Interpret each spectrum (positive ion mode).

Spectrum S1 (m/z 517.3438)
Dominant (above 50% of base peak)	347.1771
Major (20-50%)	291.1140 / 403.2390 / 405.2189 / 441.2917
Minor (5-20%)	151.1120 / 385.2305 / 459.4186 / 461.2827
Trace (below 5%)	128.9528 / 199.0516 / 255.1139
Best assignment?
Tentative composition C31H50O4P+. Estimated probability 0.55. Eluted at 36.8 min.
Annotated peaks: 151.1120: C10H15O+ | 199.0516: C9H12O3P+ | 255.1139: C13H20O3P+ | 291.1140: C16H20O3P+ | 347.1771: C20H28O3P+ | 403.2390: C24H36O3P+ | 405.2189: C23H34O4P+ | 461.2827: C27H42O4P+ loss of C4H8

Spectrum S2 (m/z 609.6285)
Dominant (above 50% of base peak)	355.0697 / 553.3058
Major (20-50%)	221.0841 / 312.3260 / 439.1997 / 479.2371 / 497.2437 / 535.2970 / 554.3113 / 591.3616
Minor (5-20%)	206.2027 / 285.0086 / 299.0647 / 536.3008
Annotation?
Reads as siloxane background ion. This scan alone may not settle the call. Estimated probability 0.93. Eluted at 36.0 min.

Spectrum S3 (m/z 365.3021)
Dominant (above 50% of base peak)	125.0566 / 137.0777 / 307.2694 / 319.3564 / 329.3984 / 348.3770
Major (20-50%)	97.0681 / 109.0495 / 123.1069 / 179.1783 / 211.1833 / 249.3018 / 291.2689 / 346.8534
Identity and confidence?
Low-mass fragments fit 109.0495 C3H9O4+. Eluted at 41.0 min.

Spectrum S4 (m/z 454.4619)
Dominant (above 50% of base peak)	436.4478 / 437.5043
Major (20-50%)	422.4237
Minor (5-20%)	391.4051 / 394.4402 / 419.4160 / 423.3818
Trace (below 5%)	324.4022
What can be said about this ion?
Tentative composition C29H60NO2+. Much of the strong signal is not assigned to this ion. Eluted at 38.8 min.

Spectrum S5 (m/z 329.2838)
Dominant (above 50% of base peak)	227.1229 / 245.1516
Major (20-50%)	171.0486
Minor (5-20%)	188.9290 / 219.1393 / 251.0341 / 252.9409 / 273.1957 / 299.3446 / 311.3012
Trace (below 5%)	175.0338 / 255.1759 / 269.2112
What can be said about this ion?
Tentative composition C23H37O+. Another ion of the same compound would help confirm this. Much of the strong signal is not assigned to this ion. Eluted at 34.9 min.

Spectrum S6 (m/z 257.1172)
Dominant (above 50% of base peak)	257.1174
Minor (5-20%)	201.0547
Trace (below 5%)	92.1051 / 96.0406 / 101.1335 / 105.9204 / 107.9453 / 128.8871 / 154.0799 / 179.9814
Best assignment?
Tentative composition C16H17O3+. Estimated probability 0.83. Eluted at 36.7 min.
Annotated peaks: 201.0547: C12H9O3+ loss of C4H8 | 257.1174: C16H17O3+ (precursor)
Possible structures for C16H16O3 [M+H]+ (probability): 0.19 CC(C)=CCc1c2c3c(cccc3oc1=O)C(C)O2 | 0.81 something else

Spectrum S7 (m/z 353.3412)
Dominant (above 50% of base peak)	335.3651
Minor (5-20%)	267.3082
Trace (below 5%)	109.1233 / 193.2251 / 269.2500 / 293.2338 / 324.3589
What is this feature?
Ion formula C23H45O2+; adduct and structure open. This scan alone may not settle the call. Much of the strong signal is not assigned to this ion. Eluted at 39.7 min.

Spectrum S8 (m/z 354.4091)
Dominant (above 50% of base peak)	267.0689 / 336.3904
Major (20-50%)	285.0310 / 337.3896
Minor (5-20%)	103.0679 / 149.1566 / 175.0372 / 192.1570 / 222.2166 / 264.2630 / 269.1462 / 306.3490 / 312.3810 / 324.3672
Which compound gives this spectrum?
Tentative composition C24H52N+. Much of the strong signal is not assigned to this ion. Eluted at 34.9 min.

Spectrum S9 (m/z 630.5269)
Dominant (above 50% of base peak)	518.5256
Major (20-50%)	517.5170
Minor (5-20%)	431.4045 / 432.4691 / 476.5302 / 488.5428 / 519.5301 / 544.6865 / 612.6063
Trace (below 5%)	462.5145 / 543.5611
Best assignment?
Reads as inorganic or metal-containing ion. Estimated probability 0.65. Eluted at 36.2 min.

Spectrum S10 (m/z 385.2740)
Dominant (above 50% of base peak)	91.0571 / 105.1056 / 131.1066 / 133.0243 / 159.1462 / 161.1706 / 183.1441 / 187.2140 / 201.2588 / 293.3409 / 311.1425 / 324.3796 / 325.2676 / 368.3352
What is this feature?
Ion formula C25H37O3+; adduct and structure open. This scan alone may not settle the call. Much of the strong signal is not assigned to this ion. Eluted at 35.0 min.

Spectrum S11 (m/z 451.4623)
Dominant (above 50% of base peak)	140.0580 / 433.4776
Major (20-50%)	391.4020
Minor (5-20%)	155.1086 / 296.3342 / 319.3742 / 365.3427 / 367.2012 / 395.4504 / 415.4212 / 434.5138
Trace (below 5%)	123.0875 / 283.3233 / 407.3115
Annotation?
Tentative composition C29H59N2O+. This scan alone may not settle the call. Much of the strong signal is not assigned to this ion. Eluted at 37.6 min.

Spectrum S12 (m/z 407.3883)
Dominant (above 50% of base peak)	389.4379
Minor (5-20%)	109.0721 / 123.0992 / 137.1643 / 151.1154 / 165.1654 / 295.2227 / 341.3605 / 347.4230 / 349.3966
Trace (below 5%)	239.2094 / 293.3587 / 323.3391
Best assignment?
Ion formula C27H51O2+; adduct and structure open. This scan alone may not settle the call. Much of the strong signal is not assigned to this ion. Eluted at 34.8 min.

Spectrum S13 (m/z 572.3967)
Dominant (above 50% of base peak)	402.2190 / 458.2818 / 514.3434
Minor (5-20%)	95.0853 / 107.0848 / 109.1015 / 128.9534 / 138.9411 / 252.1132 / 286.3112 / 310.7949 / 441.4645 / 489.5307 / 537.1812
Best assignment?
Low-mass fragments fit 109.1015 C8H13+, 107.0848 C8H11+, 95.0853 C7H11+. Eluted at 37.6 min.

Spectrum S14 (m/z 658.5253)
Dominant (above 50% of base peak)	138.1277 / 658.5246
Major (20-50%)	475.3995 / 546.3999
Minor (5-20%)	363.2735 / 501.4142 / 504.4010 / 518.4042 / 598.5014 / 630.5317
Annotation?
Tentative formulas, best first: C37H72NO8+, score 0.77. If C37H72NO8+: assigned ions: 630.5317 C36H72NO7+, 598.5014 C35H68NO6+, 546.3999 C29H56NO8+, 518.4042 C28H56NO7+, 501.4142 C29H57O6+, 475.3995 C27H55O6+, 363.2735 C19H39O6+, 138.1277 C9H16N+. Mass differences fit CO to 630.5317. Eluted at 41.2 min.

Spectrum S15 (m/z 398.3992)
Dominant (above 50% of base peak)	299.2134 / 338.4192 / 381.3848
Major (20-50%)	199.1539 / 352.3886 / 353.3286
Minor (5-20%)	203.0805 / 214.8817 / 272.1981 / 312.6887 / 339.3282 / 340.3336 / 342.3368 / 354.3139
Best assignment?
Tentative composition C25H52NO2+. This scan alone may not settle the call. Much of the strong signal is not assigned to this ion. Eluted at 37.1 min.

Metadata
Organism or sample type: Homo sapiens
Acquired on: LTQ Orbitrap Velos
Material: primary lung fibroblasts
Treatment: icMERS-CoV infection
Method: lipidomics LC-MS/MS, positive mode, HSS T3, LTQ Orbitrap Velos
Time: 0 h
Dataset: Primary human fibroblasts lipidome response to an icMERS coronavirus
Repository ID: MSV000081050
